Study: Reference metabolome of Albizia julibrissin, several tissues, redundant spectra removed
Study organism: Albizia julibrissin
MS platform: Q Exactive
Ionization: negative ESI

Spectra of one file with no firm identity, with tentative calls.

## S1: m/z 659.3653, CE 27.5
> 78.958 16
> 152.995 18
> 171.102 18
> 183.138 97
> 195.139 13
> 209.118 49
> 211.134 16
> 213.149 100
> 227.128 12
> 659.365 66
Best ion formula, uncertain: C33H55O13-. Estimated probability 0.65.
Peaks: m/z 183.138 C11H19O2-; m/z 195.139 C12H19O2-; m/z 209.118 C12H17O3-; m/z 211.134 C12H19O3-; m/z 213.149 C12H21O3-; m/z 227.128 C12H19O4-; m/z 659.365 C33H55O13- precursor

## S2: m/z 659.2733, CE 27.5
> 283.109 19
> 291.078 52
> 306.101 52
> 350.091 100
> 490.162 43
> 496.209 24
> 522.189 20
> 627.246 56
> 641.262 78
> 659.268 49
Losses from the precursor: H2O to 641.262. Tentative formulas, best first: C32H40FN4O10- 0.86. Under C32H40FN4O10-: fragment formulas: 641.262 C32H38FN4O9-, 627.246 C31H36FN4O9-, 490.162 C23H25FN3O8-, 283.109 C16H15N2O3-. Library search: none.

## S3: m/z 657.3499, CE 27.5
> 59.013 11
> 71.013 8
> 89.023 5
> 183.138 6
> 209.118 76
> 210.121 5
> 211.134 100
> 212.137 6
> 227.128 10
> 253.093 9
Ion C33H53O13-, likely [M-H]- of C33H54O13; structure open. Estimated probability 0.72.
Peaks: m/z 183.138 C11H19O2-; m/z 209.118 C12H17O3-; m/z 211.134 C12H19O3-; m/z 227.128 C12H19O4-; m/z 253.093 C9H17O8-
